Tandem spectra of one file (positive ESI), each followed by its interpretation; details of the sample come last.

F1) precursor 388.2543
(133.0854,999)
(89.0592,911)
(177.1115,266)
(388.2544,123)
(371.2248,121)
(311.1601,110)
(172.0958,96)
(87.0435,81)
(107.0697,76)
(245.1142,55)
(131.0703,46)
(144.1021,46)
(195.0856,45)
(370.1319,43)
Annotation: Likely Octaethylene glycol, OCCOCCOCCOCCOCCOCCOCCOCCO (C16H34O9, [M+NH4]+). Estimated probability 0.87. Observed at 172 s.
Chance of each structure for C16H34O9 [M+NH4]+: Octaethylene glycol, OCCOCCOCCOCCOCCOCCOCCOCCO 0.87; none of these 0.13
Assigned peaks: m/z 87.0435 C4H7O2+; m/z 89.0592 C4H9O2+ from *CCOCCO; m/z 107.0697 C4H11O3+ from *OCCOCCO; m/z 131.0703 C6H11O3+; m/z 133.0854 C6H13O3+ from *CCOCCOCCO; m/z 172.0958 C8H14NO3+; m/z 177.1115 C8H17O4+ from *CCOCCOCCOCCO; m/z 195.0856 C7H15O6+; m/z 371.2248 C16H35O9+; m/z 388.2544 C16H38NO9+ (precursor)

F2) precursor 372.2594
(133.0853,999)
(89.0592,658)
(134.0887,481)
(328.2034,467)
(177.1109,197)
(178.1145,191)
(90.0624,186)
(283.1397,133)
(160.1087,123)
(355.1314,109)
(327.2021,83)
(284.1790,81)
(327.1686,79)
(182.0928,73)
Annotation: Tentatively CCOCCOCCOCCOCCOCCOCCOCCO (C16H34O8, [M+NH4]+). Likely class: Organooxygen compounds. Estimated probability 0.53. Observed at 176 s.
Chance of each structure for C16H34O8 [M+NH4]+: CCOCCOCCOCCOCCOCCOCCOCCO 0.53; OCCOCCOCCOCCCCOCCOCCOCCO 0.04; none of these 0.43
Assigned peaks: m/z 89.0592 C4H9O2+; m/z 133.0853 C6H13O3+; m/z 177.1109 C8H17O4+

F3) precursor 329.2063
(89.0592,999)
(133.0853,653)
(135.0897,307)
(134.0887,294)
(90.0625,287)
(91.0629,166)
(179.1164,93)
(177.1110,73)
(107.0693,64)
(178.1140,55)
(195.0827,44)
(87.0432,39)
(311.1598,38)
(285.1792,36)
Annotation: Ion formula probably C16H29N2O5+. This scan alone may not settle the call. Estimated probability 0.76. Observed at 178 s.
Chance of each structure for C16H28N2O5 [M+H]+: C[N+](C)(C)CC(CC(=O)[O-])OC(=O)CCC(=O)N1CCCCC1 (in silico) 0.10; none of these 0.90
Assigned peaks: m/z 89.0592 C4H9O2+; m/z 107.0693 C4H11O3+; m/z 133.0853 C6H13O3+; m/z 177.1110 C8H17O4+; m/z 179.1164 C10H15N2O+

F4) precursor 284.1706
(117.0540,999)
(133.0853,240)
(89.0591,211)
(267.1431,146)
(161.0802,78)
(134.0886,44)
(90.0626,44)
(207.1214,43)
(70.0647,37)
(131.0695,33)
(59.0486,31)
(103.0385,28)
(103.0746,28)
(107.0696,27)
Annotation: Tentatively COC(=O)COCCOCCOCCOCCO (C11H22O7, [M+NH4]+). Likely class: Carboxylic acids and derivatives. Estimated probability 0.68. Observed at 181 s.
Chance of each structure for C11H22O7 [M+NH4]+: COC(=O)COCCOCCOCCOCCO 0.68; none of these 0.32
Assigned peaks: m/z 89.0591 C4H9O2+; m/z 117.0540 C5H9O3+; m/z 133.0853 C6H13O3+; m/z 207.1214 C9H19O5+; m/z 267.1431 C11H23O7+

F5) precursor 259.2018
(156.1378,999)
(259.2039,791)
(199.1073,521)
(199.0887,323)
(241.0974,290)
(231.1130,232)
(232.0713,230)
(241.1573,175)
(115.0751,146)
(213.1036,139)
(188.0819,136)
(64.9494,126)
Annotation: Ion formula probably C13H27N2O3+. Observed at 182 s.

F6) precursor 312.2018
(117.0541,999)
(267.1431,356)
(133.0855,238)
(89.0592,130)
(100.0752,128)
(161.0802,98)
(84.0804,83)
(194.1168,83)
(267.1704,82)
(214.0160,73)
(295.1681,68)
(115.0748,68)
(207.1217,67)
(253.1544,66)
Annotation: Likely formula C13H26O7 ([M+NH4]+, ion C13H30NO7+). Estimated probability 0.84. Observed at 183 s.
Chance of each structure for C13H26O7 [M+NH4]+: CCOCCOCCOCCOCCOCC(=O)OC 0.08; CCOC(=O)CCOCCOCCOCCOCCO 0.07; none of these 0.85
Assigned peaks: m/z 89.0592 C4H9O2+; m/z 115.0748 C6H11O2+; m/z 117.0541 C5H9O3+; m/z 133.0855 C6H13O3+; m/z 161.0802 C7H13O4+; m/z 194.1168 C11H16NO2+; m/z 207.1217 C9H19O5+; m/z 267.1431 C11H23O7+

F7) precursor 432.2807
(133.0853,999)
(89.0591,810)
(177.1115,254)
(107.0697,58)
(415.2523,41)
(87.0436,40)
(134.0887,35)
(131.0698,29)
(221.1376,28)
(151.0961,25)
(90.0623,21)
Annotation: Likely Nonaethylene glycol, OCCOCCOCCOCCOCCOCCOCCOCCOCCO (C18H38O10, [M+NH4]+). Likely class: Organooxygen compounds. Estimated probability 0.88. Observed at 184 s.
Chance of each structure for C18H38O10 [M+NH4]+: Nonaethylene glycol, OCCOCCOCCOCCOCCOCCOCCOCCOCCO 0.88; none of these 0.12
Assigned peaks: m/z 87.0436 C4H7O2+; m/z 89.0591 C4H9O2+ from *CCOCCO; m/z 107.0697 C4H11O3+ from *OCCOCCO; m/z 133.0853 C6H13O3+ from *CCOCCOCCO; m/z 177.1115 C8H17O4+ from *CCOCCOCCOCCO; m/z 415.2523 C18H39O10+

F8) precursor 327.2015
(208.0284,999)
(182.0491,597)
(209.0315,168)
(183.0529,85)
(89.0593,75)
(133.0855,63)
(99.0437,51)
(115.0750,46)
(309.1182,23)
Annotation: Ion formula probably C14H31O8+. This scan alone may not settle the call. Some main peaks are unassigned, so the spectrum may be mixed. Observed at 191 s.

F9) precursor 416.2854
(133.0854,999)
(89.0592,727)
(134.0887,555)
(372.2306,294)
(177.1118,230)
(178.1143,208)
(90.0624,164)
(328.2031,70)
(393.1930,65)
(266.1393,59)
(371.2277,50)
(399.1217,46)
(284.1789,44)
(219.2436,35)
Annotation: Likely formula C18H38O9 ([M+NH4]+, ion C18H42NO9+). Estimated probability 0.78. Observed at 192 s.
Chance of each structure for C18H38O9 [M+NH4]+: 3,6,9,12,15,18,21,24-octaoxahexacosan-1-ol, CCOCCOCCOCCOCCOCCOCCOCCOCCO 0.48; OCCOCCOCCOCCCCOCCOCCOCCOCCO 0.06; none of these 0.46
Assigned peaks: m/z 89.0592 C4H9O2+; m/z 133.0854 C6H13O3+; m/z 177.1118 C8H17O4+

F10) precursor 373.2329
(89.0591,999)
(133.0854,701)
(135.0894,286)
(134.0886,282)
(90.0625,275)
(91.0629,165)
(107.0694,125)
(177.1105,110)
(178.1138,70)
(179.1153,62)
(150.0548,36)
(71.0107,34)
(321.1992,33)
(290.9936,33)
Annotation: Small ions: 133.0854 C6H13O3+, 107.0694 C4H11O3+, 89.0591 C4H9O2+. Formula candidates: C18H33N2O6+ (43% of fragment height). Observed at 193 s.

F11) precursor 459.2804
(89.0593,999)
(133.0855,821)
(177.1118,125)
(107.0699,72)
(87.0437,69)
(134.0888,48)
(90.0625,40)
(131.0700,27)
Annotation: Tentatively decaethylene glycol, OCCOCCOCCOCCOCCOCCOCCOCCOCCOCCO (C20H42O11, [M+H]+). Estimated probability 0.70. Observed at 199 s.
Chance of each structure for C20H42O11 [M+H]+: decaethylene glycol, OCCOCCOCCOCCOCCOCCOCCOCCOCCOCCO 0.70; none of these 0.30
Assigned peaks: m/z 87.0437 C4H7O2+; m/z 89.0593 C4H9O2+; m/z 107.0699 C4H11O3+; m/z 133.0855 C6H13O3+; m/z 177.1118 C8H17O4+

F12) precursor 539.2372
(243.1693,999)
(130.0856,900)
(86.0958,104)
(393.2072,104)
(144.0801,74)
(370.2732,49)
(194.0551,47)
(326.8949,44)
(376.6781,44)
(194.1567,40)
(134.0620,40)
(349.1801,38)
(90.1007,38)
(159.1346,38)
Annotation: Small ions: 144.0801 C10H10N+, 130.0856 C6H12NO2+, 86.0958 C5H12N+. Observed at 199 s.

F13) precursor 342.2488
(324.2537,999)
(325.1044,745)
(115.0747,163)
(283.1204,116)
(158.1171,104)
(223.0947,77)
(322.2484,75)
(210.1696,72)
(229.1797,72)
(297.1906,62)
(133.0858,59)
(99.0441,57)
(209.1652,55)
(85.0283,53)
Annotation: Ion formula probably C15H36NO7+. This scan alone may not settle the call. Observed at 200 s.

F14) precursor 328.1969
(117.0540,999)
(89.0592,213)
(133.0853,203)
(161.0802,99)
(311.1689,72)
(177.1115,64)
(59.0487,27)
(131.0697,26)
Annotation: Likely COC(=O)COCCOCCOCCOCCOCCO (C13H26O8, [M+NH4]+). Estimated probability 0.73. Observed at 203 s.
Chance of each structure for C13H26O8 [M+NH4]+: COC(=O)COCCOCCOCCOCCOCCO 0.73; none of these 0.27
Assigned peaks: m/z 89.0592 C4H9O2+ from *CCOCCO; m/z 117.0540 C5H9O3+; m/z 133.0853 C6H13O3+ from *CCOCCOCCO; m/z 161.0802 C7H13O4+; m/z 177.1115 C8H17O4+ from *CCOCCOCCOCCO; m/z 311.1689 C13H27O8+

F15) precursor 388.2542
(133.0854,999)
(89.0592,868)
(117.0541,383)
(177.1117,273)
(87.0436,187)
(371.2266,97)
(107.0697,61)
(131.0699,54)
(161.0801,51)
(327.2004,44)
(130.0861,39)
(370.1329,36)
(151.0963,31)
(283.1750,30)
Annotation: Tentatively Octaethylene glycol, OCCOCCOCCOCCOCCOCCOCCOCCO (C16H34O9, [M+NH4]+). Estimated probability 0.67. Observed at 205 s.
Chance of each structure for C16H34O9 [M+NH4]+: Octaethylene glycol, OCCOCCOCCOCCOCCOCCOCCOCCO 0.67; none of these 0.33
Assigned peaks: m/z 87.0436 C4H7O2+; m/z 89.0592 C4H9O2+; m/z 107.0697 C4H11O3+; m/z 117.0541 C5H9O3+; m/z 131.0699 C6H11O3+; m/z 133.0854 C6H13O3+; m/z 161.0801 C7H13O4+; m/z 177.1117 C8H17O4+; m/z 327.2004 C14H31O8+; m/z 371.2266 C16H35O9+

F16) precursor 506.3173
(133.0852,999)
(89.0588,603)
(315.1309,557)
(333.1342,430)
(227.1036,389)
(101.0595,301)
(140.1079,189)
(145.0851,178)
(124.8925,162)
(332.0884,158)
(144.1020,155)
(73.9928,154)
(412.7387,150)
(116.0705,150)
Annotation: The ion is C21H48NO12+. This scan alone may not settle the call. Observed at 206 s.

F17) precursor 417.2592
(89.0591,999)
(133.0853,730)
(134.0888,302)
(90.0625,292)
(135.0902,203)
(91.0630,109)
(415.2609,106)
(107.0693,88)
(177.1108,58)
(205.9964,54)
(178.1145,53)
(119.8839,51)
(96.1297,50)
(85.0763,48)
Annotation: Small ions: 133.0853 C6H13O3+, 107.0693 C4H11O3+, 89.0591 C4H9O2+. Observed at 207 s.

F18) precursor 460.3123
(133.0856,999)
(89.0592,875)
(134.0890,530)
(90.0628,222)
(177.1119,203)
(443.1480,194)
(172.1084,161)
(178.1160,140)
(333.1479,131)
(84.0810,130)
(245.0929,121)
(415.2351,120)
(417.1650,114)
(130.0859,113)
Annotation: Likely formula C20H42O10 ([M+NH4]+, ion C20H46NO10+). Estimated probability 0.79. Observed at 210 s.
Chance of each structure for C20H42O10 [M+NH4]+: OCCOCCOCCOCCOCCCCOCCOCCOCCOCCO 0.45; PEG-10EO, CCOCCOCCOCCOCCOCCOCCOCCOCCOCCO 0.07; none of these 0.48
Assigned peaks: m/z 89.0592 C4H9O2+; m/z 133.0856 C6H13O3+; m/z 177.1119 C8H17O4+

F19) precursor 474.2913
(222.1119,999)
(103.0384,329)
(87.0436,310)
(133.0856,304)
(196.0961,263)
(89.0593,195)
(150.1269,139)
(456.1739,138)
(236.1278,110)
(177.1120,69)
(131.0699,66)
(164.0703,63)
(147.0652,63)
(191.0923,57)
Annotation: The ion is C20H44NO11+. This scan alone may not settle the call. Estimated probability 0.94. Observed at 213 s.
Assigned peaks: m/z 87.0436 C4H7O2+; m/z 89.0593 C4H9O2+; m/z 103.0384 C4H7O3+; m/z 131.0699 C6H11O3+; m/z 133.0856 C6H13O3+; m/z 147.0652 C6H11O4+; m/z 150.1269 C10H16N+; m/z 164.0703 C9H10NO2+; m/z 177.1120 C8H17O4+; m/z 196.0961 C10H14NO3+; m/z 222.1119 C12H16NO3+; m/z 236.1278 C13H18NO3+

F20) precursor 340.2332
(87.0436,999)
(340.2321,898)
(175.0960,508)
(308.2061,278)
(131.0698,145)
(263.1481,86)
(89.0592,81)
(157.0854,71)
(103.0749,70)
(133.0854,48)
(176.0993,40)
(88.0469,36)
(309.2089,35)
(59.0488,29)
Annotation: Ion formula probably C15H34NO7+. This scan alone may not settle the call. Estimated probability 0.75. Observed at 217 s.
Assigned peaks: m/z 87.0436 C4H7O2+; m/z 89.0592 C4H9O2+; m/z 103.0749 C5H11O2+; m/z 131.0698 C6H11O3+; m/z 133.0854 C6H13O3+; m/z 157.0854 C8H13O3+; m/z 175.0960 C8H15O4+; m/z 263.1481 C12H23O6+; m/z 308.2061 C14H30NO6+; m/z 340.2321 C15H34NO7+ (precursor)

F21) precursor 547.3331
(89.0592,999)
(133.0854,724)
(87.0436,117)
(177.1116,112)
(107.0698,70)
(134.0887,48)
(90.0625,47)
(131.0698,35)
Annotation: Likely dodecaethylene glycol, OCCOCCOCCOCCOCCOCCOCCOCCOCCOCCOCCOCCO (C24H50O13, [M+H]+). Likely class: Organooxygen compounds. Estimated probability 0.84. Observed at 218 s.
Chance of each structure for C24H50O13 [M+H]+: dodecaethylene glycol, OCCOCCOCCOCCOCCOCCOCCOCCOCCOCCOCCOCCO 0.84; none of these 0.16
Assigned peaks: m/z 87.0436 C4H7O2+; m/z 89.0592 C4H9O2+ from *CCOCCO; m/z 107.0698 C4H11O3+ from *OCCOCCO; m/z 133.0854 C6H13O3+ from *CCOCCOCCO; m/z 177.1116 C8H17O4+ from *CCOCCOCCOCCO

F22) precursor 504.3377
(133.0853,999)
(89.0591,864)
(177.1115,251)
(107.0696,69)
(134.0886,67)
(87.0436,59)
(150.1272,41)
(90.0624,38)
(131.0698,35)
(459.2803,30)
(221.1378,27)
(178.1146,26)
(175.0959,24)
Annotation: Tentatively CCOCCOCCOCCOCCOCCOCCOCCOCCOCCOCCO (C22H46O11, [M+NH4]+). Estimated probability 0.63. Observed at 219 s.
Chance of each structure for C22H46O11 [M+NH4]+: CCOCCOCCOCCOCCOCCOCCOCCOCCOCCOCCO 0.63; OCCOCCOCCOCCOCCCCOCCOCCOCCOCCOCCO 0.03; none of these 0.34
Assigned peaks: m/z 87.0436 C4H7O2+; m/z 89.0591 C4H9O2+; m/z 107.0696 C4H11O3+; m/z 133.0853 C6H13O3+; m/z 150.1272 C10H16N+; m/z 177.1115 C8H17O4+

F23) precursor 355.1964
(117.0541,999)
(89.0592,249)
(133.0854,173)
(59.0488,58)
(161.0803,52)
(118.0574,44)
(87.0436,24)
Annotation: Tentatively COC(=O)COCCOCCOCCOCCOCCOCCO (C15H30O9, [M+H]+). Estimated probability 0.62. Observed at 220 s.
Chance of each structure for C15H30O9 [M+H]+: COC(=O)COCCOCCOCCOCCOCCOCCO 0.62; none of these 0.38
Assigned peaks: m/z 59.0488 C3H7O+; m/z 89.0592 C4H9O2+; m/z 117.0541 C5H9O3+; m/z 133.0854 C6H13O3+; m/z 161.0803 C7H13O4+

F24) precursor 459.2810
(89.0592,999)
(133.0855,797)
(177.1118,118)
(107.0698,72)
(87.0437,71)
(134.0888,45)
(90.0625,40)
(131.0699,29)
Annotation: Tentatively decaethylene glycol, OCCOCCOCCOCCOCCOCCOCCOCCOCCOCCO (C20H42O11, [M+H]+). Estimated probability 0.70. Observed at 221 s.
Chance of each structure for C20H42O11 [M+H]+: decaethylene glycol, OCCOCCOCCOCCOCCOCCOCCOCCOCCOCCO 0.70; none of these 0.30
Assigned peaks: m/z 87.0437 C4H7O2+; m/z 89.0592 C4H9O2+; m/z 107.0698 C4H11O3+; m/z 133.0855 C6H13O3+; m/z 177.1118 C8H17O4+

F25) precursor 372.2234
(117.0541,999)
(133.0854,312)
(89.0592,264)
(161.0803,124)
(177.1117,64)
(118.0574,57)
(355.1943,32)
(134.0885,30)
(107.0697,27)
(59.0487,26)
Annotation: Likely COC(=O)COCCOCCOCCOCCOCCOCCO (C15H30O9, [M+NH4]+). Likely class: Carboxylic acids and derivatives. Estimated probability 0.73. Observed at 222 s.
Chance of each structure for C15H30O9 [M+NH4]+: COC(=O)COCCOCCOCCOCCOCCOCCO 0.73; O=C(O)CCOCCOCCOCCOCCOCCOCCO 0.05; none of these 0.22
Assigned peaks: m/z 89.0592 C4H9O2+ from *CCOCCO; m/z 117.0541 C5H9O3+; m/z 133.0854 C6H13O3+ from *CCOCCOCCO; m/z 161.0803 C7H13O4+; m/z 177.1117 C8H17O4+ from *CCOCCOCCOCCO

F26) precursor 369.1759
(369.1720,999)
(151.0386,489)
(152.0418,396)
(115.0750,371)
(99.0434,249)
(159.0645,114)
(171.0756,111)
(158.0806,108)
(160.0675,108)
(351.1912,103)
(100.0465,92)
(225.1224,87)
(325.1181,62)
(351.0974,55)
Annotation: Ion formula probably C15H29O10+. This scan alone may not settle the call. Estimated probability 0.72. Observed at 224 s.
Chance of each structure for C15H28O10 [M+H]+: COC(=O)COCCOCCOCCOCCOCCOCC(=O)O 0.12; none of these 0.88
Assigned peaks: m/z 99.0434 C5H7O2+; m/z 115.0750 C6H11O2+; m/z 151.0386 C8H7O3+; m/z 159.0645 C7H11O4+; m/z 369.1720 C15H29O10+ (precursor)

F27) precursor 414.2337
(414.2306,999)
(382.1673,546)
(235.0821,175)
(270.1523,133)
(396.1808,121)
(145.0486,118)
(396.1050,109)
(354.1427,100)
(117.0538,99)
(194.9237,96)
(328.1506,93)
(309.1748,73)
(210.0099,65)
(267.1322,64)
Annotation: The ion is C17H36NO10+. This scan alone may not settle the call. Observed at 226 s.

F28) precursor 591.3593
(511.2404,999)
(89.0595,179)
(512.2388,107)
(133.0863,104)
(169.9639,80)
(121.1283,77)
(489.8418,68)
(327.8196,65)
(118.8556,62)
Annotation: Ion formula probably C26H55O14+. Observed at 228 s.

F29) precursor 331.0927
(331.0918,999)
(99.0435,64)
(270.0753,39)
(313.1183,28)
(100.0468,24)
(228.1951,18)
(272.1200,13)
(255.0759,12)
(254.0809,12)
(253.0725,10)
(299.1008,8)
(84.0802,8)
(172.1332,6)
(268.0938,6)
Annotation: Ion formula probably C16H15N2O6+. Estimated probability 0.69. Observed at 229 s.
Chance of each structure for C16H14N2O6 [M+H]+: COC(=O)c1c(C)nc(C)c(C(=O)O)c1-c1ccccc1[N+](=O)[O-] 0.46; none of these 0.54
Assigned peaks: m/z 99.0435 C5H7O2+; m/z 253.0725 C15H11NO3+•; m/z 254.0809 C15H12NO3+; m/z 255.0759 C14H11N2O3+; m/z 270.0753 C15H12NO4+; m/z 331.0918 C16H15N2O6+ (precursor)

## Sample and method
Source given for the study: environmental samples
MS platform: LTQ Orbitrap Elite
This injection: latitude and longitude as deposited: 32.55 N, 117.08 W; setting: river water (Tijuana River); extract: PPL solid-phase extraction; method: LC-MS/MS positive mode, LTQ Orbitrap Elite; material: seawater or river water; site: Tijuana River
Study: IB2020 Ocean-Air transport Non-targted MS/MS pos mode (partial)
